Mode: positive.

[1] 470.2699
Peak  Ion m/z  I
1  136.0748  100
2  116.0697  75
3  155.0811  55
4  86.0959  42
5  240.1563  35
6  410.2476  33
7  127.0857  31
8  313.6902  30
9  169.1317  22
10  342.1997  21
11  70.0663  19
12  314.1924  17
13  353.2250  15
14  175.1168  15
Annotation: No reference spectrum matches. No confident formula. Mass differences fit C2H4O2 to 410.2476. Fragments with one fitting formula: 116.0697 C5H10NO2+, 86.0959 C5H12N+. Retention time: 237 s.

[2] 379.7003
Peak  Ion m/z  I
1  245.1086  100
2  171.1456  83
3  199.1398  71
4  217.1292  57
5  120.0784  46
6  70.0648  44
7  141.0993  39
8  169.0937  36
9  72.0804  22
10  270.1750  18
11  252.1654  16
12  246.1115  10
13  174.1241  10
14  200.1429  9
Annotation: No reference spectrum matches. No confident formula. Fragments with one fitting formula: 72.0804 C4H10N+, 70.0648 C4H8N+. Retention time: 233 s.

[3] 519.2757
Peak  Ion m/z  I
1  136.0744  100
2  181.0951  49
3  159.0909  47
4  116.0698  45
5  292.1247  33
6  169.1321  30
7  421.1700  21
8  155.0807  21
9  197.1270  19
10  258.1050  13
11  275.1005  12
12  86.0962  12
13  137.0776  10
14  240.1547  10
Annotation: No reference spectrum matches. No confident formula. Fragments with one fitting formula: 159.0909 C10H11N2+, 116.0698 C5H10NO2+, 86.0962 C5H12N+. Retention time: 257 s.

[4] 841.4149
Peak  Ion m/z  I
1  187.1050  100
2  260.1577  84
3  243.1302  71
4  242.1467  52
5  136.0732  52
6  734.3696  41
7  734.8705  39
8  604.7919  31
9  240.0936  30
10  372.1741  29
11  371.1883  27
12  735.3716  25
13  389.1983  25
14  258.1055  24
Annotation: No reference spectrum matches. No confident formula. Retention time: 273 s.

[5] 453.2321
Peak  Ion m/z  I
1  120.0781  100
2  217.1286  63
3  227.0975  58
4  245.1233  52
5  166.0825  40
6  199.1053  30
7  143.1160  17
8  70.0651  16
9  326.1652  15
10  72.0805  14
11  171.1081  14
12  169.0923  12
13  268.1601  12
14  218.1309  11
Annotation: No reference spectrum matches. No confident formula. Fragments with one fitting formula: 72.0805 C4H10N+, 70.0651 C4H8N+. Retention time: 279 s.

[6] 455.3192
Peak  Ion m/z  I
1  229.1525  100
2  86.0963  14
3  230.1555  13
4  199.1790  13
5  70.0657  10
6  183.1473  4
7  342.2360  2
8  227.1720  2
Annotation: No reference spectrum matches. No confident formula. Fragments with one fitting formula: 86.0963 C5H12N+, 70.0657 C4H8N+. Retention time: 248 s.

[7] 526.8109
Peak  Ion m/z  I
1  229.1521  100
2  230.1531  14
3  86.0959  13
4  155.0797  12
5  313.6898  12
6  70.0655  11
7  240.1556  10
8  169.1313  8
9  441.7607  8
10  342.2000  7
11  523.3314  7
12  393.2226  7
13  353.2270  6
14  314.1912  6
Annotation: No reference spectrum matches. No confident formula. Fragments with one fitting formula: 86.0959 C5H12N+, 70.0655 C4H8N+. Retention time: 261 s.

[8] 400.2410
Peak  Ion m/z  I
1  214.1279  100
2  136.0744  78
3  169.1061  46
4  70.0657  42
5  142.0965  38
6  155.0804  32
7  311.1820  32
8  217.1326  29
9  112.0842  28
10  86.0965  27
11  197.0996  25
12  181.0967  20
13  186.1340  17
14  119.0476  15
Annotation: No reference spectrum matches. No confident formula. Fragments with one fitting formula: 86.0965 C5H12N+, 70.0657 C4H8N+. Retention time: 259 s.

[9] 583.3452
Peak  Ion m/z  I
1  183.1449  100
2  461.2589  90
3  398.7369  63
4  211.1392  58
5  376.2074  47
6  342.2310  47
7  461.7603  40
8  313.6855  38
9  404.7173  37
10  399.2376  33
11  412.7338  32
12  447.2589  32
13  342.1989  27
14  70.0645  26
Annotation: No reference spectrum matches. No confident formula. Fragments with one fitting formula: 70.0645 C4H8N+. Retention time: 278 s.

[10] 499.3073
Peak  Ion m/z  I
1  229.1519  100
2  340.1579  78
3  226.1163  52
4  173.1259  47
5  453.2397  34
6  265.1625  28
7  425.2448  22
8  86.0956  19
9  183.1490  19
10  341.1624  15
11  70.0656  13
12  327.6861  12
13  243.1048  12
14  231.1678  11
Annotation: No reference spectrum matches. No confident formula. Fragments with one fitting formula: 86.0956 C5H12N+, 70.0656 C4H8N+. Retention time: 274 s.

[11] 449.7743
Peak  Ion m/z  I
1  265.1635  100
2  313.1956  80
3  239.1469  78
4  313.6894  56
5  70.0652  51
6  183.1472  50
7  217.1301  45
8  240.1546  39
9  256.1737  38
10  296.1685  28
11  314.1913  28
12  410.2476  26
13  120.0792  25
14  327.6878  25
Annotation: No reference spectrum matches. No confident formula. Fragments with one fitting formula: 70.0652 C4H8N+. Retention time: 264 s.

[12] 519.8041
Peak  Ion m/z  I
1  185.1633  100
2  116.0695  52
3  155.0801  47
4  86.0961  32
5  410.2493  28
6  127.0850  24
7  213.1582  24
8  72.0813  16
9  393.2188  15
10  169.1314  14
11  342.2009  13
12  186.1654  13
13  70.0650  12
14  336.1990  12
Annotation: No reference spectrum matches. No confident formula. Fragments with one fitting formula: 86.0961 C5H12N+, 72.0813 C4H10N+, 70.0650 C4H8N+. Retention time: 245 s.

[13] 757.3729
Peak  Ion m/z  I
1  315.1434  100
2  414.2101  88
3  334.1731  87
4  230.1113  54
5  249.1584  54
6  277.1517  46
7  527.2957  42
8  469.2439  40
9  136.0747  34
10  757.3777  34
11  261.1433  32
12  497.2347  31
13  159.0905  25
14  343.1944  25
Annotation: Likely formula C37H52N6O11 ([M+H]+, ion C37H53N6O11+). This scan alone may not settle the call. (p = 0.70). Retention time: 240 s.
Fragment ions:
m/z 757.3777 precursor
m/z 497.2347 C21H33N6O8+
m/z 334.1731 C12H24N5O6+
m/z 277.1517 C10H21N4O5+
m/z 230.1113 C7H14N6O3+•
Possible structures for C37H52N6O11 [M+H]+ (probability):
CC(C)CC(NC(=O)C(N)Cc1ccc(O)cc1)C(=O)NCC(=O)NC(Cc1ccc(O)cc1)C(=O)NC(CC(C)C)C(=O)NC(CCC(=O)O)C(=O)O, p=0.41
something else, p=0.59

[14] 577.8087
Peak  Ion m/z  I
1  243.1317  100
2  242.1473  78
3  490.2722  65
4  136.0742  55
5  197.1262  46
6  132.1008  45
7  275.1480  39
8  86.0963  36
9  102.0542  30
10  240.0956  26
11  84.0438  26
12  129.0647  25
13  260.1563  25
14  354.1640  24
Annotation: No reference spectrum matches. No confident formula. Fragments with one fitting formula: 102.0542 C4H8NO2+, 86.0963 C5H12N+, 84.0438 C4H6NO+. Retention time: 249 s.

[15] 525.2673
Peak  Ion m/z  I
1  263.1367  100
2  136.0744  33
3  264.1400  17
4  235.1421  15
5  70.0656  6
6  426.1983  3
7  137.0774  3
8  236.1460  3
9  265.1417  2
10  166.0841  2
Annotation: Tentative composition C28H37N4O6+. This scan alone may not settle the call. (p = 0.52). Retention time: 238 s.
Fragment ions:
m/z 136.0744 C6H8N4+•
m/z 70.0656 C4H8N+

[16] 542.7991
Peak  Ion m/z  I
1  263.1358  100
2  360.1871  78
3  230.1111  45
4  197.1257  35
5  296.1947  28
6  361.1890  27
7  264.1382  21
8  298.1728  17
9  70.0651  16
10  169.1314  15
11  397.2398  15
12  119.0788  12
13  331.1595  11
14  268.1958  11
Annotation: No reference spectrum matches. No confident formula. Fragments with one fitting formula: 70.0651 C4H8N+. Retention time: 266 s.

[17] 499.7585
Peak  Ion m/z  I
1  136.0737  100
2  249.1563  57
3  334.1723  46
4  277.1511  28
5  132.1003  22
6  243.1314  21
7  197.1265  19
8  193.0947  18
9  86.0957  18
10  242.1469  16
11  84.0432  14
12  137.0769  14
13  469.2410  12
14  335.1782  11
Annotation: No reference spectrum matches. No confident formula. Fragments with one fitting formula: 86.0957 C5H12N+. Retention time: 266 s.

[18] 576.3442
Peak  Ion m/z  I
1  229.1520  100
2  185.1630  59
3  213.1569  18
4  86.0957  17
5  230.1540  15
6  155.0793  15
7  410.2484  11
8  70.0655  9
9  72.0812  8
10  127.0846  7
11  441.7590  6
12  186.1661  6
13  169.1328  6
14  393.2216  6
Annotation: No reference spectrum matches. No confident formula. Fragments with one fitting formula: 86.0957 C5H12N+, 72.0812 C4H10N+, 70.0655 C4H8N+. Retention time: 266 s.

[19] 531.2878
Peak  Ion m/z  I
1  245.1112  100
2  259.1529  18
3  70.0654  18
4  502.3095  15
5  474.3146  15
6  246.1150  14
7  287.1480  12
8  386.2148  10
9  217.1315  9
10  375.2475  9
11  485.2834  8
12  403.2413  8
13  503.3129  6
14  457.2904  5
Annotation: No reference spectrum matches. Tentative formulas, best first: C29H43N2O5S+ (score 0.27, explains 78%). Fragments with one fitting formula: 70.0654 C4H8N+. Retention time: 249 s.

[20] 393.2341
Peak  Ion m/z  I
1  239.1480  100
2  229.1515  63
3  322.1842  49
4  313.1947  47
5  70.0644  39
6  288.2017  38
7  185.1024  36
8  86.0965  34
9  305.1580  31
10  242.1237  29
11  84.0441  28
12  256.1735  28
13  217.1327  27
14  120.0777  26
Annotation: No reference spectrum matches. No confident formula. Fragments with one fitting formula: 86.0965 C5H12N+, 84.0441 C4H6NO+, 70.0644 C4H8N+. Retention time: 243 s.

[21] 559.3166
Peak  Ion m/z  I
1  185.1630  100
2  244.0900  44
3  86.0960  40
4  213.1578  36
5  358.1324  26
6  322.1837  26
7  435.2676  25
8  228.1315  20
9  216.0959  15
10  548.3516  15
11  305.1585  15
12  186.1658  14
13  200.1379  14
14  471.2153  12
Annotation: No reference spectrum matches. No confident formula. Fragments with one fitting formula: 86.0960 C5H12N+. Retention time: 258 s.

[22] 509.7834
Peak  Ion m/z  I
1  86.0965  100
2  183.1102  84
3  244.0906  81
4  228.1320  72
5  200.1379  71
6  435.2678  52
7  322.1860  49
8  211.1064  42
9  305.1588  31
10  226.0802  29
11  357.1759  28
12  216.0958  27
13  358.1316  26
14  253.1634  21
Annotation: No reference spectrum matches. No confident formula. Fragments with one fitting formula: 86.0965 C5H12N+. Retention time: 252 s.

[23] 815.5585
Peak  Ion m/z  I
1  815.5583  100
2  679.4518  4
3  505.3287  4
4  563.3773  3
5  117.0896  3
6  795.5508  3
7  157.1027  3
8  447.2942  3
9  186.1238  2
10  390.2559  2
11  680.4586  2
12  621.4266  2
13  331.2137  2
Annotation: Tentative composition C46H81NaO8P+. This ion alone may not settle the call. Retention time: 619 s.

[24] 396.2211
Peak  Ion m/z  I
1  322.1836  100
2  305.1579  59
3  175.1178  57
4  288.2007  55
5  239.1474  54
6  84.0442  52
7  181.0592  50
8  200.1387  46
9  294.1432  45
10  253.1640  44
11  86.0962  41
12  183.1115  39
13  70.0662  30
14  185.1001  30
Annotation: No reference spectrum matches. No confident formula. Mass differences fit C3H9NO2 to 305.1579. Fragments with one fitting formula: 86.0962 C5H12N+, 84.0442 C4H6NO+. Retention time: 243 s.

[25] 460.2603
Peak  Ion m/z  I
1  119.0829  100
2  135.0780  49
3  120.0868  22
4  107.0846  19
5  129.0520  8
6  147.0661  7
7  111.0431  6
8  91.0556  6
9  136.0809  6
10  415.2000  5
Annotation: Tentative composition C28H34N3O3+. This ion alone may not settle the call. Retention time: 378 s.

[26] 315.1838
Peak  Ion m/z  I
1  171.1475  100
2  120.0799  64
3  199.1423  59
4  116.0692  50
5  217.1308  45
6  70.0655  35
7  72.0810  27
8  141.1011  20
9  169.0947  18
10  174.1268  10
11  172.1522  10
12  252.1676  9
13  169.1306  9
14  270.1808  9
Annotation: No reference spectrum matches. No confident formula. Fragments with one fitting formula: 72.0810 C4H10N+, 70.0655 C4H8N+. Retention time: 242 s.

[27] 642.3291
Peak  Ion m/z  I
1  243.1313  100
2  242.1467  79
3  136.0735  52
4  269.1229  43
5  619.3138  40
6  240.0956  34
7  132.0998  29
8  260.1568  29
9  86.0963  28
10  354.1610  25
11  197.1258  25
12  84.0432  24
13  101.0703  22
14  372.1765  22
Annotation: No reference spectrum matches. No confident formula. Fragments with one fitting formula: 101.0703 C4H9N2O+, 86.0963 C5H12N+. Retention time: 255 s.

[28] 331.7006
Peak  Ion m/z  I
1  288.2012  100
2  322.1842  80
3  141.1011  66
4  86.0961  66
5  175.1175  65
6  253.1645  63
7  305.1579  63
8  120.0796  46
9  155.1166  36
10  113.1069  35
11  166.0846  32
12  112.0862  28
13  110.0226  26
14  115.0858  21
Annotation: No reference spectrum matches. No confident formula. Fragments with one fitting formula: 115.0858 C5H11N2O+, 113.1069 C6H13N2+, 112.0862 C5H10N3+, 86.0961 C5H12N+. Retention time: 238 s.

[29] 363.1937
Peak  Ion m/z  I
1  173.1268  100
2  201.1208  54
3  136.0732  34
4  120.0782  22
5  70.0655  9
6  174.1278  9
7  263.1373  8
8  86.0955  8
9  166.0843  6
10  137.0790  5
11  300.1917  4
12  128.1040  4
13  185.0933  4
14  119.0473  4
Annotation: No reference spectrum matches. No confident formula. Fragments with one fitting formula: 86.0955 C5H12N+, 70.0655 C4H8N+. Retention time: 268 s.

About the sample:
Source given for the study: food metagenome
MS platform: maXis
Study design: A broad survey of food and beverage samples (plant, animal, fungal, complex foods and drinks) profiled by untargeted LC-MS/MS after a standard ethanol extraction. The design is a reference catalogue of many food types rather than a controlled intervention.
Run details: extract: ethanol-water (19:1); method: C18 reverse phase UHPLC, ESI positive, Bruker maXis impact HD; setting: solid material, frozen; material: Cheese_sheep_hard
Title: GFOP - Food - Beverage - Data set 1
